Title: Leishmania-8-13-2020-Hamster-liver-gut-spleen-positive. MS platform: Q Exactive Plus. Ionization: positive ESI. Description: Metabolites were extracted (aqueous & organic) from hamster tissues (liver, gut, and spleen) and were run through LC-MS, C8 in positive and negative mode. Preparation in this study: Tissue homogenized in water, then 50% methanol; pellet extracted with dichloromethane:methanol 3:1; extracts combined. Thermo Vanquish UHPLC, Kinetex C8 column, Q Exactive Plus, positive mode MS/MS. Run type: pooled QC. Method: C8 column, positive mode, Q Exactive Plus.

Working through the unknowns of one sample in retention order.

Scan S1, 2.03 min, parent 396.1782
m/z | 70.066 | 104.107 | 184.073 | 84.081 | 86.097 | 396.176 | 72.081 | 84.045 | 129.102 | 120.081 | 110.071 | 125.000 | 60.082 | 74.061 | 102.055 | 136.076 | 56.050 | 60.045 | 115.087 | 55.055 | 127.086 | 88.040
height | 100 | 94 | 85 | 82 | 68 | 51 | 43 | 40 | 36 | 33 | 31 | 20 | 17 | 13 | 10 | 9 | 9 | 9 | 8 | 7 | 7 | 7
By mass alone: 136.076 C8H10NO+, 120.081 C8H10N+, 115.087 C5H11N2O+, 110.071 C5H8N3+, 104.107 C5H14NO+, 102.055 C4H8NO2+, 88.040 C3H6NO2+, 86.097 C5H12N+, 84.081 C5H10N+, 84.045 C4H6NO+, 74.061 C3H8NO+, 72.081 C4H10N+, 70.066 C4H8N+, 60.082 C3H10N+, 60.045 C2H6NO+, 56.050 C3H6N+, 55.055 C4H7+.

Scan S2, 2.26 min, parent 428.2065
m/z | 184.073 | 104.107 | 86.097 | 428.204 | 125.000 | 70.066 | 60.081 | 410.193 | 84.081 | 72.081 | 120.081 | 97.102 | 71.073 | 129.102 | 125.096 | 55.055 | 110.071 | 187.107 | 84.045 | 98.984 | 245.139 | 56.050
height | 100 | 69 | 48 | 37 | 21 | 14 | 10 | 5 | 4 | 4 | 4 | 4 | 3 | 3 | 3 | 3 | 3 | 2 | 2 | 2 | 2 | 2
Likely the lipid LPC 9:1;O2 (C17H34NO9P, [M+H]+). Estimated probability 0.78.
Peak assignments: 60.081 C3H10N+; 70.066 C4H8N+; 72.081 C4H10N+; 84.081 C5H10N+; 86.097 C5H12N+; 104.107 C5H14NO+; 125.000 C2H6O4P+; 184.073 C5H15NO4P+; 410.193 C17H33NO8P+ (H2O lost); 428.204 precursor

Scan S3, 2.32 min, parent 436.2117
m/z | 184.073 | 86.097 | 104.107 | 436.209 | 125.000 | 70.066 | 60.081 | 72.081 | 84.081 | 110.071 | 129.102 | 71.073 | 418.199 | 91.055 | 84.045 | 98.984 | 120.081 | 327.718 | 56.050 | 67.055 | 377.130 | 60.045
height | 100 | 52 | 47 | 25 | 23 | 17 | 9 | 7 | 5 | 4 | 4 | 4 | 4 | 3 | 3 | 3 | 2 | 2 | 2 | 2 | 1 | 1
By mass alone: 104.107 C5H14NO+, 86.097 C5H12N+, 72.081 C4H10N+, 70.066 C4H8N+, 60.081 C3H10N+.

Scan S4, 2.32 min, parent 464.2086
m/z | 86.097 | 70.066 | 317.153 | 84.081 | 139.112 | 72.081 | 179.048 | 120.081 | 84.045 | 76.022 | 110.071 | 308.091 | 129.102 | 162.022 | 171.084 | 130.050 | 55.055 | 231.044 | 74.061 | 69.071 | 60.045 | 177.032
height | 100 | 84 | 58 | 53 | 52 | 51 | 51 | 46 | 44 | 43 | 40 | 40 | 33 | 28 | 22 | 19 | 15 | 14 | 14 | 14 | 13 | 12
By mass alone: 130.050 C5H8NO3+, 120.081 C8H10N+, 110.071 C5H8N3+, 86.097 C5H12N+, 84.081 C5H10N+, 84.045 C4H6NO+, 74.061 C3H8NO+, 72.081 C4H10N+, 70.066 C4H8N+, 69.071 C5H9+, 60.045 C2H6NO+, 55.055 C4H7+.

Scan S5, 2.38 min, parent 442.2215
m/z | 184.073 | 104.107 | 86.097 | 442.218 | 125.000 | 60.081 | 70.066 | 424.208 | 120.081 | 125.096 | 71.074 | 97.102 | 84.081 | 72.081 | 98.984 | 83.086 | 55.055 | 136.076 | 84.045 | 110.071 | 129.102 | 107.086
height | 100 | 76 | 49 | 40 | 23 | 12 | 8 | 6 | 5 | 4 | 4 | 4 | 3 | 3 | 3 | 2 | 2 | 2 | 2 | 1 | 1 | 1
Ion C18H37NO9P+, likely [M+H]+ of C18H36NO9P; structure open. Likely class: Glycerophospholipids. Estimated probability 0.90.
Peak assignments: 60.081 C3H10N+; 70.066 C4H8N+; 86.097 C5H12N+; 97.102 C7H13+; 104.107 C5H14NO+; 120.081 C8H10N+; 125.000 C2H6O4P+; 125.096 C8H13O+; 184.073 C5H15NO4P+; 442.218 precursor

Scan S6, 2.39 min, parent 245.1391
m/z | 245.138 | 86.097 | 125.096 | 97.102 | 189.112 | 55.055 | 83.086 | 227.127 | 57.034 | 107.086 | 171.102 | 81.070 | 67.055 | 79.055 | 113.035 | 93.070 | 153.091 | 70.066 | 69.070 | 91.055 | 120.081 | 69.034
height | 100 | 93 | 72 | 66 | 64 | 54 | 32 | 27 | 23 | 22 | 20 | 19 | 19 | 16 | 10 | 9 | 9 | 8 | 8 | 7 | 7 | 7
Tentative formulas, best first: C13H17N4O+ (score 0.52, explains 76%). The first would be C13H16N4O as [M+H]+. If C13H17N4O+: peaks explained: 125.096 C8H13O+, 120.081 C8H10N+, 107.086 C8H11+, 97.102 C7H13+, 93.070 C7H9+, 91.055 C7H7+, 86.097 C5H12N+, 83.086 C6H11+, 81.070 C6H9+, 79.055 C6H7+, 70.066 C4H8N+, 69.070 C5H9+, 69.034 C4H5O+, 67.055 C5H7+, 57.034 C3H5O+, 55.055 C4H7+.

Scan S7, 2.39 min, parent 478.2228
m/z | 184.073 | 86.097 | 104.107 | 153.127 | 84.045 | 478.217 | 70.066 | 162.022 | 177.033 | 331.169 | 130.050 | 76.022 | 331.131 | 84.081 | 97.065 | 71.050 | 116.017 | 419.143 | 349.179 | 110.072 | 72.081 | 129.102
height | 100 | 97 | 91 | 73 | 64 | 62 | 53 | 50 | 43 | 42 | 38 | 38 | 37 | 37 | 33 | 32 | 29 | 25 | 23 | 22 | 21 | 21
By mass alone: 130.050 C5H8NO3+, 110.072 C5H8N3+, 104.107 C5H14NO+, 97.065 C6H9O+, 86.097 C5H12N+, 84.081 C5H10N+, 84.045 C4H6NO+, 72.081 C4H10N+, 71.050 C4H7O+, 70.066 C4H8N+.

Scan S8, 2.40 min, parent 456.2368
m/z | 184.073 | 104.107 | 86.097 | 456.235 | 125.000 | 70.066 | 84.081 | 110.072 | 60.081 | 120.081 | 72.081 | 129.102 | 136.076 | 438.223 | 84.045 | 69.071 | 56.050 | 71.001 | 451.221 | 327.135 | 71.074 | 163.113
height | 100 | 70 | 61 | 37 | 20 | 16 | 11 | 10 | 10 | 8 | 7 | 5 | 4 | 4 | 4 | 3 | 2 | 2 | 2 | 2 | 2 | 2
Ion C19H39NO9P+, likely [M+H]+ of C19H38NO9P; structure open. Likely class: Glycerophospholipids. Estimated probability 0.87.
Peak assignments: 60.081 C3H10N+; 70.066 C4H8N+; 72.081 C4H10N+; 84.081 C5H10N+; 86.097 C5H12N+; 104.107 C5H14NO+; 120.081 C8H10N+; 125.000 C2H6O4P+; 184.073 C5H15NO4P+; 456.235 precursor
Candidates for C19H38NO9P [M+H]+, with the chance of each: CCOC(=O)CCCCCCCC(=O)OCC(O)COP(=O)([O-])OCC[N+](C)(C)C (in silico): 13%; none of these: 87%

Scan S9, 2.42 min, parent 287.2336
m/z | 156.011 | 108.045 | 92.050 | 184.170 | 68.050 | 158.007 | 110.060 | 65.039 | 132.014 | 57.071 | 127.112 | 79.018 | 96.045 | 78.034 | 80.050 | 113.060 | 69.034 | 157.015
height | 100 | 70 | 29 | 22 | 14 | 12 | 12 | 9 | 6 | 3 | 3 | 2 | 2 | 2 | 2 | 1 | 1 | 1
Best ion formula, uncertain: C15H31N2O3+. Estimated probability 0.73.
Peak assignments: 65.039 C5H5+; 68.050 C4H6N+; 92.050 C6H6N+; 108.045 C6H6NO+; 110.060 C6H8NO+; 184.170 C11H22NO+

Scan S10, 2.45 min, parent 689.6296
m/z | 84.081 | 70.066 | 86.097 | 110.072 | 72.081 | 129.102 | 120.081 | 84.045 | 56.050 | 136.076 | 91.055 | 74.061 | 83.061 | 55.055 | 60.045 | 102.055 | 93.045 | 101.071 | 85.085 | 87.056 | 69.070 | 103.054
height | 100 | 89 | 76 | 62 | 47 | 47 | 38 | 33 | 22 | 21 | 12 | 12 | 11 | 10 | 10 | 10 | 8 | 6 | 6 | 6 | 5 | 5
By mass alone: 120.081 C8H10N+, 110.072 C5H8N3+, 103.054 C8H7+, 102.055 C4H8NO2+, 101.071 C4H9N2O+, 93.045 C5H5N2+, 91.055 C7H7+, 87.056 C3H7N2O+, 86.097 C5H12N+, 84.081 C5H10N+, 84.045 C4H6NO+, 83.061 C4H7N2+, 74.061 C3H8NO+, 72.081 C4H10N+, 70.066 C4H8N+, 69.070 C5H9+, 60.045 C2H6NO+, 56.050 C3H6N+, 55.055 C4H7+. Tentative formulas, best first: C42H81N4O3+ (score 0.09, explains 98%).

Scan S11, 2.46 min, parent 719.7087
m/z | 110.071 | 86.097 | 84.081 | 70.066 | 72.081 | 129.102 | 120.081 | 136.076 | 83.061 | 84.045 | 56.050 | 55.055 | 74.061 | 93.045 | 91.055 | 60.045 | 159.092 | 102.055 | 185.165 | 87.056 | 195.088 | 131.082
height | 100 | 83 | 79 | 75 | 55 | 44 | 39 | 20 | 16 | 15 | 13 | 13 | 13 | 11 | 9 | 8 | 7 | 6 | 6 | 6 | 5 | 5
By mass alone: 159.092 C10H11N2+, 131.082 C5H11N2O2+, 120.081 C8H10N+, 110.071 C5H8N3+, 102.055 C4H8NO2+, 93.045 C5H5N2+, 91.055 C7H7+, 87.056 C3H7N2O+, 86.097 C5H12N+, 84.081 C5H10N+, 84.045 C4H6NO+, 83.061 C4H7N2+, 74.061 C3H8NO+, 72.081 C4H10N+, 70.066 C4H8N+, 60.045 C2H6NO+, 56.050 C3H6N+, 55.055 C4H7+.

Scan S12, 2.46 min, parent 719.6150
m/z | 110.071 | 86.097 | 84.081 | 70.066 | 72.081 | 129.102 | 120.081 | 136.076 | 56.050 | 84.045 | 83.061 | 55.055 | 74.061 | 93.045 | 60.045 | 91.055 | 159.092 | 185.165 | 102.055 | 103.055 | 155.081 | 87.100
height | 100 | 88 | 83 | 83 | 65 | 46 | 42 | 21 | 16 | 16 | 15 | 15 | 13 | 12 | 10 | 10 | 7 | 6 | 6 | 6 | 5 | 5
By mass alone: 159.092 C10H11N2+, 120.081 C8H10N+, 110.071 C5H8N3+, 103.055 C8H7+, 102.055 C4H8NO2+, 93.045 C5H5N2+, 91.055 C7H7+, 86.097 C5H12N+, 84.081 C5H10N+, 84.045 C4H6NO+, 83.061 C4H7N2+, 74.061 C3H8NO+, 72.081 C4H10N+, 70.066 C4H8N+, 60.045 C2H6NO+, 56.050 C3H6N+, 55.055 C4H7+.

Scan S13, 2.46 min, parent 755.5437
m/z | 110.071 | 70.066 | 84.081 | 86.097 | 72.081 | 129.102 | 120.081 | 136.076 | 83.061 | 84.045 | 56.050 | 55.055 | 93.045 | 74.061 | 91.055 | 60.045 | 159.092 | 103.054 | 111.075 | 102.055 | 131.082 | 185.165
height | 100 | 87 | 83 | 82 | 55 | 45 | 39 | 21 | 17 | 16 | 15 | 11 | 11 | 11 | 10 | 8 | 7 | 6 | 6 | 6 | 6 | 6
By mass alone: 159.092 C10H11N2+, 131.082 C5H11N2O2+, 120.081 C8H10N+, 110.071 C5H8N3+, 103.054 C8H7+, 102.055 C4H8NO2+, 93.045 C5H5N2+, 91.055 C7H7+, 86.097 C5H12N+, 84.081 C5H10N+, 84.045 C4H6NO+, 83.061 C4H7N2+, 74.061 C3H8NO+, 72.081 C4H10N+, 70.066 C4H8N+, 60.045 C2H6NO+, 56.050 C3H6N+, 55.055 C4H7+.

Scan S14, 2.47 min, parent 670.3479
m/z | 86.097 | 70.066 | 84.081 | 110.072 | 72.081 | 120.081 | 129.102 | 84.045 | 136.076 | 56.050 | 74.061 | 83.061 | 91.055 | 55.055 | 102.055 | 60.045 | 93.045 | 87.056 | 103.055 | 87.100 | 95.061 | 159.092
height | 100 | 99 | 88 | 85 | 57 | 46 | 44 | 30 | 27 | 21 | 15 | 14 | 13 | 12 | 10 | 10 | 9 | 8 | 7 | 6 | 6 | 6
By mass alone: 159.092 C10H11N2+, 120.081 C8H10N+, 110.072 C5H8N3+, 103.055 C8H7+, 102.055 C4H8NO2+, 95.061 C5H7N2+, 93.045 C5H5N2+, 91.055 C7H7+, 87.056 C3H7N2O+, 86.097 C5H12N+, 84.081 C5H10N+, 84.045 C4H6NO+, 83.061 C4H7N2+, 74.061 C3H8NO+, 72.081 C4H10N+, 70.066 C4H8N+, 60.045 C2H6NO+, 56.050 C3H6N+, 55.055 C4H7+.

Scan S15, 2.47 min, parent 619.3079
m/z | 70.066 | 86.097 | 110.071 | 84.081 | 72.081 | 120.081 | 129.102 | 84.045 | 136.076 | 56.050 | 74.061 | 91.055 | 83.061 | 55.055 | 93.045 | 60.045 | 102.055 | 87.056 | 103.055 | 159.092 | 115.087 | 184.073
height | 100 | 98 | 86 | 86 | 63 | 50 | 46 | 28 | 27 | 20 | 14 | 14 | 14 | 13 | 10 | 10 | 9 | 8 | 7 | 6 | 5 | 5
Best ion formula, uncertain: C29H43N6O9+. This spectrum alone may not be enough to confirm it. Estimated probability 0.61.
Peak assignments: 55.055 C4H7+; 56.050 C3H6N+; 60.045 C2H6NO+; 70.066 C4H8N+; 72.081 C4H10N+; 74.061 C3H8NO+; 83.061 C4H7N2+; 84.045 C4H6NO+; 84.081 C5H10N+; 86.097 C5H12N+; 87.056 C3H7N2O+; 91.055 C7H7+; 93.045 C5H5N2+; 102.055 C4H8NO2+; 103.055 C8H7+; 110.071 C5H8N3+; 115.087 C5H11N2O+; 120.081 C8H10N+; 129.102 C6H13N2O+; 136.076 C8H10NO+; 159.092 C10H11N2+

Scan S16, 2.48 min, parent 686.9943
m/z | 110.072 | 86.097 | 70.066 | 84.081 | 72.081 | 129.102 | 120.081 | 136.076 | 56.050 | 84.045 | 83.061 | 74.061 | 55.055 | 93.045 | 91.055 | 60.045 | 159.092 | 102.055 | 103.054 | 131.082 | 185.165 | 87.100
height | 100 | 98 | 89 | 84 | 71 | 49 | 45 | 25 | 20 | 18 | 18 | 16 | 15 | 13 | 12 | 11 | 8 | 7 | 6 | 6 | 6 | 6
By mass alone: 159.092 C10H11N2+, 131.082 C5H11N2O2+, 120.081 C8H10N+, 110.072 C5H8N3+, 103.054 C8H7+, 102.055 C4H8NO2+, 93.045 C5H5N2+, 91.055 C7H7+, 86.097 C5H12N+, 84.081 C5H10N+, 84.045 C4H6NO+, 83.061 C4H7N2+, 74.061 C3H8NO+, 72.081 C4H10N+, 70.066 C4H8N+, 60.045 C2H6NO+, 56.050 C3H6N+, 55.055 C4H7+.

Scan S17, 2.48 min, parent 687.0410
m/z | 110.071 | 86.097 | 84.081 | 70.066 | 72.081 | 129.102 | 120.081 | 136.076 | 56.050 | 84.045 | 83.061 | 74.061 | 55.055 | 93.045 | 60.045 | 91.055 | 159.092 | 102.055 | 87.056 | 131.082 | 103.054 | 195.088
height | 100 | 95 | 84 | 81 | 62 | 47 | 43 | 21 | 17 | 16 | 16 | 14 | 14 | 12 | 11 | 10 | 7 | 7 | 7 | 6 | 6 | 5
By mass alone: 159.092 C10H11N2+, 131.082 C5H11N2O2+, 120.081 C8H10N+, 110.071 C5H8N3+, 103.054 C8H7+, 102.055 C4H8NO2+, 93.045 C5H5N2+, 91.055 C7H7+, 87.056 C3H7N2O+, 86.097 C5H12N+, 84.081 C5H10N+, 84.045 C4H6NO+, 83.061 C4H7N2+, 74.061 C3H8NO+, 72.081 C4H10N+, 70.066 C4H8N+, 60.045 C2H6NO+, 56.050 C3H6N+, 55.055 C4H7+.

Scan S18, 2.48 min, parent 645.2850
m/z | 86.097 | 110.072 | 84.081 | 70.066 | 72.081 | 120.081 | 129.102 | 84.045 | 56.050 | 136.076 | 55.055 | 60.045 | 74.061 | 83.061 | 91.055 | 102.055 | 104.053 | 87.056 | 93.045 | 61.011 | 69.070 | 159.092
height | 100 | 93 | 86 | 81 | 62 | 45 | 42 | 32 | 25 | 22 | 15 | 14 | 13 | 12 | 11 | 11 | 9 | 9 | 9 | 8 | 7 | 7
By mass alone: 159.092 C10H11N2+, 120.081 C8H10N+, 110.072 C5H8N3+, 102.055 C4H8NO2+, 93.045 C5H5N2+, 91.055 C7H7+, 87.056 C3H7N2O+, 86.097 C5H12N+, 84.081 C5H10N+, 84.045 C4H6NO+, 83.061 C4H7N2+, 74.061 C3H8NO+, 72.081 C4H10N+, 70.066 C4H8N+, 69.070 C5H9+, 60.045 C2H6NO+, 56.050 C3H6N+, 55.055 C4H7+.

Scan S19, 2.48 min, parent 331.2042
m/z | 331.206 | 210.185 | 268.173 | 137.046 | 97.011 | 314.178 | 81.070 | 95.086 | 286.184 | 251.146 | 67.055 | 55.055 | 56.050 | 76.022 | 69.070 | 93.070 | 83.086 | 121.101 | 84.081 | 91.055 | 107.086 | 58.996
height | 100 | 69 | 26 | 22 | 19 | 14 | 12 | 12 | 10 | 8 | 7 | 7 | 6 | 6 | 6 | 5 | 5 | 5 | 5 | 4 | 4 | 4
Ion C16H31N2O3S+, likely [M+H]+ of C16H30N2O3S; structure open. Estimated probability 0.81.
Peak assignments: 55.055 C4H7+; 56.050 C3H6N+; 58.996 C2H3S+; 67.055 C5H7+; 69.070 C5H9+; 76.022 C2H6NS+; 81.070 C6H9+; 83.086 C6H11+; 84.081 C5H10N+; 91.055 C7H7+; 93.070 C7H9+; 95.086 C7H11+; 97.011 C5H5S+; 107.086 C8H11+; 121.101 C9H13+; 210.185 C13H24NO+; 251.146 C15H23OS+ (CH8N2O2 lost); 268.173 C15H26NOS+ (CH5NO2 lost); 286.184 C15H28NO2S+ (CH3NO lost); 314.178 C16H28NO3S+ (NH3 lost); 331.206 precursor

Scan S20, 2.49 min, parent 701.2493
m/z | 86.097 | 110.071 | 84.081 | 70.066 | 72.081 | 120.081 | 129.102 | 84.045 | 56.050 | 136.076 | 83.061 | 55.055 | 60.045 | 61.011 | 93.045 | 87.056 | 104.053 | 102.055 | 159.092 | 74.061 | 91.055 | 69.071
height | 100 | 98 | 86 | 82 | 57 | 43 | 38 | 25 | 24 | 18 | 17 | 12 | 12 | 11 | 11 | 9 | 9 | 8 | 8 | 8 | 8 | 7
By mass alone: 159.092 C10H11N2+, 120.081 C8H10N+, 110.071 C5H8N3+, 102.055 C4H8NO2+, 93.045 C5H5N2+, 91.055 C7H7+, 87.056 C3H7N2O+, 86.097 C5H12N+, 84.081 C5H10N+, 84.045 C4H6NO+, 83.061 C4H7N2+, 74.061 C3H8NO+, 72.081 C4H10N+, 70.066 C4H8N+, 69.071 C5H9+, 60.045 C2H6NO+, 56.050 C3H6N+, 55.055 C4H7+. Tentative formulas, best first: C29H41N4O16+ (score 0.18, explains 94%).

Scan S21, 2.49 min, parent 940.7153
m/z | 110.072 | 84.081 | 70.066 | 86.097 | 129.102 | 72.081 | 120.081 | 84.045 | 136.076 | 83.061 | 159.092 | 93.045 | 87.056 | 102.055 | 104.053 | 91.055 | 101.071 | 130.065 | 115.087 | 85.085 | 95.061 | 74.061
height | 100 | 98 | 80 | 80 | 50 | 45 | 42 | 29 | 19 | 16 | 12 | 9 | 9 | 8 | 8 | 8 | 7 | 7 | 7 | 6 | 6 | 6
By mass alone: 159.092 C10H11N2+, 130.065 C9H8N+, 120.081 C8H10N+, 115.087 C5H11N2O+, 110.072 C5H8N3+, 102.055 C4H8NO2+, 101.071 C4H9N2O+, 95.061 C5H7N2+, 93.045 C5H5N2+, 91.055 C7H7+, 87.056 C3H7N2O+, 86.097 C5H12N+, 84.081 C5H10N+, 84.045 C4H6NO+, 83.061 C4H7N2+, 74.061 C3H8NO+, 72.081 C4H10N+, 70.066 C4H8N+.

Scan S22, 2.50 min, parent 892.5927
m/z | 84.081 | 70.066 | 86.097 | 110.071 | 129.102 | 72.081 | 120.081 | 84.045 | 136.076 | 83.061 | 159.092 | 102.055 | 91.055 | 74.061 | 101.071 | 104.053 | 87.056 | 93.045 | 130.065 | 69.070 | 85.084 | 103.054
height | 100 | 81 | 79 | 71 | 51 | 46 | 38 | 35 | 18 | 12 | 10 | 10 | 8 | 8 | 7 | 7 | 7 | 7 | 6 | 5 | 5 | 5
By mass alone: 159.092 C10H11N2+, 130.065 C9H8N+, 120.081 C8H10N+, 110.071 C5H8N3+, 103.054 C8H7+, 102.055 C4H8NO2+, 101.071 C4H9N2O+, 93.045 C5H5N2+, 91.055 C7H7+, 87.056 C3H7N2O+, 86.097 C5H12N+, 84.081 C5H10N+, 84.045 C4H6NO+, 83.061 C4H7N2+, 74.061 C3H8NO+, 72.081 C4H10N+, 70.066 C4H8N+, 69.070 C5H9+.
